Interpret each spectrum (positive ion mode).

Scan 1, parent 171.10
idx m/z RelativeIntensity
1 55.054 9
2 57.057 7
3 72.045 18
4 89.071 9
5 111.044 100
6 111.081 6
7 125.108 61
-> Small ions: 125.108 C7H13N2+, 111.044 C6H7O2+, 55.054 C4H7+. tR 3.7 min.

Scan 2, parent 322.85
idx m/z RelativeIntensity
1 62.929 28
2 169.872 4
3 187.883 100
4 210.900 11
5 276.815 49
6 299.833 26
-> Reads as inorganic or metal-containing ion. tR 3.8 min.

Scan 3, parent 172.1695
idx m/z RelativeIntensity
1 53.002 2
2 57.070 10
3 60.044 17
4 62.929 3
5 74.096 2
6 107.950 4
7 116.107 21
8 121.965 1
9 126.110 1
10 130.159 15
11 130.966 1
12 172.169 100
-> Small ions: 130.159 C8H20N+, 116.107 C6H14NO+, 74.096 C4H12N+, 60.044 C2H6NO+, 57.070 C4H9+. tR 3.7 min.

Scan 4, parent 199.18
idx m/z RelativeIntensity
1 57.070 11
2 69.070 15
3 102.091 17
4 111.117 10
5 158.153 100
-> Small ions: 111.117 C8H15+, 102.091 C5H12NO+, 69.070 C5H9+, 57.070 C4H9+. tR 3.8 min.

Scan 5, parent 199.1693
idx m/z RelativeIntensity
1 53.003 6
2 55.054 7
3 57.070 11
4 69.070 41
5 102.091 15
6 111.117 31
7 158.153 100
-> Small ions: 111.117 C8H15+, 69.070 C5H9+, 57.070 C4H9+, 55.054 C4H7+. tR 3.7 min.

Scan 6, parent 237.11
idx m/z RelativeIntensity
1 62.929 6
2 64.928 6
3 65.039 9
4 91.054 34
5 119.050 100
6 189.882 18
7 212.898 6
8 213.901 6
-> Small ions: 65.039 C5H5+. tR 3.8 min.

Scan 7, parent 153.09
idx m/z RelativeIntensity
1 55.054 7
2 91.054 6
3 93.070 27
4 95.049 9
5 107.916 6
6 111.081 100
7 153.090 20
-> Small ions: 111.081 C7H11O+, 95.049 C6H7O+, 93.070 C7H9+, 91.054 C7H7+, 55.054 C4H7+. tR 3.7 min.

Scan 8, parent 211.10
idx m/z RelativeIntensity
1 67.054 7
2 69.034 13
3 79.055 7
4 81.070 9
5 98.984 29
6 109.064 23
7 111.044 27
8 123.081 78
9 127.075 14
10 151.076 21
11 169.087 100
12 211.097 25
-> Small ions: 81.070 C6H9+, 79.055 C6H7+, 67.054 C5H7+. tR 3.8 min.

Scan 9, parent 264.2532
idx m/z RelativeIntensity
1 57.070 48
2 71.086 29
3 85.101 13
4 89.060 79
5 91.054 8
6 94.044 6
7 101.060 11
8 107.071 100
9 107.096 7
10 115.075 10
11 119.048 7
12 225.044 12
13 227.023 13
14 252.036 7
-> Small ions: 107.071 C4H11O3+, 57.070 C4H9+. tR 3.7 min.

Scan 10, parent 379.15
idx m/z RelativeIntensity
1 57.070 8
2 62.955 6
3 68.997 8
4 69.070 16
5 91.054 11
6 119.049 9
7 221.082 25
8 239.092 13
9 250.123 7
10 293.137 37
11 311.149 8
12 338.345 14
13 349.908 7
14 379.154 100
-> Small ions: 91.054 C7H7+, 69.070 C5H9+, 57.070 C4H9+. Possible markers: 91.054 (benzyl or tropylium). tR 3.7 min.

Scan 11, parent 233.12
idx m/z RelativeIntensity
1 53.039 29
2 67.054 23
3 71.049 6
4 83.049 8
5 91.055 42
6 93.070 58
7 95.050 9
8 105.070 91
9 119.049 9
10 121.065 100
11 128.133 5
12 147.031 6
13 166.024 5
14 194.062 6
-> Small ions: 71.049 C4H7O+, 67.054 C5H7+, 53.039 C4H5+. tR 3.8 min.

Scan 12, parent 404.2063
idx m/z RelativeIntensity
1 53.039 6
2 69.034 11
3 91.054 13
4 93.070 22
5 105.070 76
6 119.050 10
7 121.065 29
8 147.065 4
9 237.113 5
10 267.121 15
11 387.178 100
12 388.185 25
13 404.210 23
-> Small ions: 121.065 C8H9O+, 105.070 C8H9+, 93.070 C7H9+, 91.054 C7H7+, 69.034 C4H5O+, 53.039 C4H5+. tR 3.8 min.

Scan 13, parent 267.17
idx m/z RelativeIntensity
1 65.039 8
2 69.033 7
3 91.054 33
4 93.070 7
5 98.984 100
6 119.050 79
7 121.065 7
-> Small ions: 121.065 C8H9O+, 93.070 C7H9+, 91.054 C7H7+, 69.033 C4H5O+, 65.039 C5H5+. Possible markers: 91.054 (benzyl or tropylium). tR 3.7 min.

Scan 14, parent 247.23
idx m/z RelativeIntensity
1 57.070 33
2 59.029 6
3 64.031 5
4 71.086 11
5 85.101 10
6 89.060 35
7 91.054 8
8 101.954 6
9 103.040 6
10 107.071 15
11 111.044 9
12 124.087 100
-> Unassigned. tR 3.8 min.

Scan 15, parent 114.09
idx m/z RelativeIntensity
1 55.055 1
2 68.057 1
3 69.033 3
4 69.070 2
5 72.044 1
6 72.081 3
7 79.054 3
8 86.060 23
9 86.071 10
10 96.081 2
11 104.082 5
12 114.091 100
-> Small ions: 96.081 C6H10N+, 86.071 C3H8N3+, 86.060 C4H8NO+, 72.081 C4H10N+, 69.070 C5H9+, 69.033 C4H5O+, 55.055 C4H7+. tR 3.7 min.

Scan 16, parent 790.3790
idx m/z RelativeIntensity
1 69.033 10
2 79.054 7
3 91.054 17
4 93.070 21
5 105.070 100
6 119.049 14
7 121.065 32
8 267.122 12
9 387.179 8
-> Small ions: 121.065 C8H9O+, 105.070 C8H9+, 93.070 C7H9+, 91.054 C7H7+, 79.054 C6H7+, 69.033 C4H5O+. Possible markers: 91.054 (benzyl or tropylium). tR 3.8 min.

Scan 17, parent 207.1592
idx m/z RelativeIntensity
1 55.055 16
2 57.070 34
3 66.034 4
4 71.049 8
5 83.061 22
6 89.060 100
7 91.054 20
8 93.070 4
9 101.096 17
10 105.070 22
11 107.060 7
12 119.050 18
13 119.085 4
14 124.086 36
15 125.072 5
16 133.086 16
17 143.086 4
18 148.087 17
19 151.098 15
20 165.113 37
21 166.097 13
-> Small ions: 151.098 C7H11N4+, 148.087 C8H10N3+, 133.086 C6H13O3+, 124.086 C6H10N3+, 107.060 C6H7N2+, 101.096 C6H13O+, 89.060 C4H9O2+, 83.061 C4H7N2+, 57.070 C4H9+. Possible markers: 133.086 (polyethylene glycol unit), 89.060 (polyethylene glycol unit). tR 3.7 min.

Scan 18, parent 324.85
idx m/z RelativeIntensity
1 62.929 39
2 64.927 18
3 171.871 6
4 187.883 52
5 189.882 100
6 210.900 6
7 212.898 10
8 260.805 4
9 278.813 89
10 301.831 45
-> Reads as inorganic or metal-containing ion. tR 3.7 min.

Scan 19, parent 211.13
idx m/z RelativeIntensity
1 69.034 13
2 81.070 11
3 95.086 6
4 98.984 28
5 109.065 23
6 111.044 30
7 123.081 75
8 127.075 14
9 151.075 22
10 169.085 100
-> No confident match or formula. tR 3.8 min.

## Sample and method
Source: Homo sapiens
Mass spectrometer: Q Exactive
Study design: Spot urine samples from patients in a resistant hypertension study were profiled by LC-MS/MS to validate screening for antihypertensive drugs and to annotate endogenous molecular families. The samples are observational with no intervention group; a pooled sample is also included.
This injection: method: pHILIC, Q Exactive, positive mode MS/MS; extract: chloroform/methanol/water (1:3:1); material: urine; clinical group: resistant hypertension patients; smoking: NonSmoker
Study: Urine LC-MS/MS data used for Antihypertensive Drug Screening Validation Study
